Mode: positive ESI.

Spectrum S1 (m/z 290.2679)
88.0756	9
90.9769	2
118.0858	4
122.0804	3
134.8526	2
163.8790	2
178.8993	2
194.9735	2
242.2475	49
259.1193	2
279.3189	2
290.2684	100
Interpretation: Ion C16H36NO3+, likely [M+H]+ of C16H35NO3; structure open. Likely class: Organonitrogen compounds. Estimated probability 0.79. tR 243 s.
Candidates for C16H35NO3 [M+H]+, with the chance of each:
  N,N-bis(2-hydroxyethyl)dodecan-1-amine oxide, CCCCCCCCCCCC[N+]([O-])(CCO)CCO, p=0.46
  not listed, p=0.54
Annotated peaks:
  88.0756: C4H10NO+
  118.0858: C5H12NO2+
  122.0804: C4H12NO3+
  242.2475: C15H32NO+ loss of CH4O2
  290.2684: C16H36NO3+ precursor

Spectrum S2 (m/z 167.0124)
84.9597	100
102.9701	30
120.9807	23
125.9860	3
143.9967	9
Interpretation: Likely inorganic or metal-containing ion. Estimated probability 0.80. tR 243 s.

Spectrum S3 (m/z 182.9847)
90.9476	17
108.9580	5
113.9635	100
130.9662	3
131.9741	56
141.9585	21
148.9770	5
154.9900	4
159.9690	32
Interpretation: Likely inorganic or metal-containing ion. Estimated probability 0.80. tR 246 s.

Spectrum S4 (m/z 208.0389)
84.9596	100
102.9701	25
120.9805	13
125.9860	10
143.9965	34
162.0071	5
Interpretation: Likely calcium adduct ion: CaC7H10N3O2+. Estimated probability 0.80. tR 248 s.

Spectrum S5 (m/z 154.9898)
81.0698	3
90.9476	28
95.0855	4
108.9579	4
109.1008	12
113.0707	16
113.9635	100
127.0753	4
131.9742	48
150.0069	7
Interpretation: Likely inorganic or metal-containing ion. Estimated probability 0.80. tR 249 s.

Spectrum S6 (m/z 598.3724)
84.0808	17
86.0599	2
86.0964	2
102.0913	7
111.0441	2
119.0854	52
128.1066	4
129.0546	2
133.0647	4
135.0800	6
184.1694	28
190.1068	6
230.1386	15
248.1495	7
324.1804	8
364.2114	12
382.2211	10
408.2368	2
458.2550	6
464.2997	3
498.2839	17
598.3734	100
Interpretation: By mass alone: 119.0854 C9H11+, 84.0808 C5H10N+. Possible markers: 84.0808 (lysine or pipecolate immonium). Tentative formulas, best first: C35H52NO7+, score 0.28. tR 250 s.

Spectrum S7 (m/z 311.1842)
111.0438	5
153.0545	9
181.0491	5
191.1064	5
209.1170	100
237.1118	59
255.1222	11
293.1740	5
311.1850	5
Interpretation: Ion C17H27O5+, likely [M+H]+ of C17H26O5; structure open. Estimated probability 0.83. tR 251 s.
Annotated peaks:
  111.0438: C6H7O2+
  153.0545: C8H9O3+
  181.0491: C9H9O4+
  191.1064: C12H15O2+
  209.1170: C12H17O3+
  237.1118: C13H17O4+ loss of C4H10O
  255.1222: C13H19O5+ loss of C4H8
  293.1740: C17H25O4+ loss of H2O
  311.1850: C17H27O5+ precursor

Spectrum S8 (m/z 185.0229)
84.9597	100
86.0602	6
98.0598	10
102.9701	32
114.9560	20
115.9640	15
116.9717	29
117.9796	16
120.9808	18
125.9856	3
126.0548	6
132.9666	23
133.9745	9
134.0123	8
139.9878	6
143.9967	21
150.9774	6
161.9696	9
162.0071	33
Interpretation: Likely inorganic or metal-containing ion. Estimated probability 0.80. tR 251 s.

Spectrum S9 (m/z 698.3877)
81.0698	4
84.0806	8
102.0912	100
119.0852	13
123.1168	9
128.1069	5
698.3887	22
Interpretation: By mass alone: 123.1168 C9H15+, 119.0852 C9H11+, 84.0806 C5H10N+. Tentative formulas, best first: C39H56NO10+, score 0.19. tR 252 s.

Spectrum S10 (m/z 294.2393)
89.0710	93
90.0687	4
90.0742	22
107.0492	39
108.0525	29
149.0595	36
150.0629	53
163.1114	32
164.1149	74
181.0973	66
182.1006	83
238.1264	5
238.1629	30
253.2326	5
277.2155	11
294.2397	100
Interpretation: Composition C16H33NNaO2+; not identified further. Another ion of the same compound would help confirm this. Much of the strong signal is not assigned to this ion. tR 252 s.

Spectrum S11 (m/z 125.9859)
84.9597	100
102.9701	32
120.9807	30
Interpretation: Likely calcium adduct ion: CaC3H4NO2+. Estimated probability 0.65. tR 256 s.

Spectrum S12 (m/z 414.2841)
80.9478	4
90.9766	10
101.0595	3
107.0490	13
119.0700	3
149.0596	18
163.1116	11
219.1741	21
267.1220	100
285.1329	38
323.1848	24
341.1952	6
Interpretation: Composition C22H40NO6+; not identified further. Much of the strong signal is not assigned to this ion. tR 257 s.

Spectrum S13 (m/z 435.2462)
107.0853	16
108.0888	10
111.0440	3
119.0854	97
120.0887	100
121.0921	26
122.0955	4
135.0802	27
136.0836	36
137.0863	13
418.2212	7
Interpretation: By mass alone: 119.0854 C9H11+, 107.0853 C8H11+. tR 269 s.

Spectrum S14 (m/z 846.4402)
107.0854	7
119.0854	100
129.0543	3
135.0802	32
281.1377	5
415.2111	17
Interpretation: Tentatively Dimethyldibenzylidene sorbitol, Cc1ccc(C2OC3COC(c4ccc(C)c(C)c4)OC3C(C(O)CO)O2)cc1C or a related isomer (C24H30O6, [2M+NH4]+). Another ion of the same compound would help confirm this. Estimated probability 0.51. tR 269 s.
Annotated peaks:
  107.0854: C8H11+
  119.0854: C9H11+
  135.0802: C9H11O+
  281.1377: C15H21O5+
  415.2111: C24H31O6+

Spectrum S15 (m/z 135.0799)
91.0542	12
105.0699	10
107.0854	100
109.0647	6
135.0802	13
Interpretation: Ion C9H11O+, likely [M+H]+ of C9H10O; structure open. Likely class: Benzene and substituted derivatives. Estimated probability 0.88. tR 273 s.
Candidates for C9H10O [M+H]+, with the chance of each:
  3,4-Dimethylbenzaldehyde, Cc1ccc(C=O)cc1C, p=0.15
  2,4-Dimethylbenzaldehyde, Cc1ccc(C=O)c(C)c1, p=0.07
  3,5-Dimethylbenzaldehyde, Cc1cc(C)cc(C=O)c1, p=0.04
  not listed, p=0.74
Annotated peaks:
  91.0542: C7H7+ loss of C2H4O
  105.0699: C8H9+ loss of CH2O
  107.0854: C8H11+ loss of CO
  109.0647: C7H9O+ loss of C2H2
  135.0802: C9H11O+ precursor

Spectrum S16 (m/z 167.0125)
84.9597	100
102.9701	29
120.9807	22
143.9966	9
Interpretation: Likely inorganic or metal-containing ion. Estimated probability 0.80. tR 278 s.

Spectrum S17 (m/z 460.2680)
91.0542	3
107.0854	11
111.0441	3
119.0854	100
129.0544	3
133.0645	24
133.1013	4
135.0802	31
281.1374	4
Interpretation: Ion C26H38NO6+, likely [M+NH4]+ of C26H34O6; structure open. This scan alone may not settle the call. Estimated probability 0.76. tR 283 s.
Annotated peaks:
  107.0854: C8H11+
  119.0854: C9H11+
  133.0645: C9H9O+
  135.0802: C9H11O+
  281.1374: C15H21O5+

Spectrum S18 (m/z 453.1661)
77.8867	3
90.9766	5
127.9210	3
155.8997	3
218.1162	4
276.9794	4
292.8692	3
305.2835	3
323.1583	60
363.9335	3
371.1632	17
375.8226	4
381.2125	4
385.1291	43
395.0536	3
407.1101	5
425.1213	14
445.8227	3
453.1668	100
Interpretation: Composition C24H30KO6+; not identified further. Another ion of the same compound would help confirm this. Much of the strong signal is not assigned to this ion. tR 286 s.

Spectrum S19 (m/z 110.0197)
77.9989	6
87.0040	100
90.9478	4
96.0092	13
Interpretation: Likely magnesium adduct ion: MgC2H4N3O+. Estimated probability 0.92. tR 286 s.

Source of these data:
Sample origin: Homo sapiens
Mass spectrometer: Q Exactive
Study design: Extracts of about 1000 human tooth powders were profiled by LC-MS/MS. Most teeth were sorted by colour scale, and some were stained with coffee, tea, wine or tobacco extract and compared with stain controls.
Extract: methanol-water (1:1)
Method: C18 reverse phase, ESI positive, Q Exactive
Material: tooth powder
Clinical group: no disease reported
Title: phase2 1000 teeth
Repository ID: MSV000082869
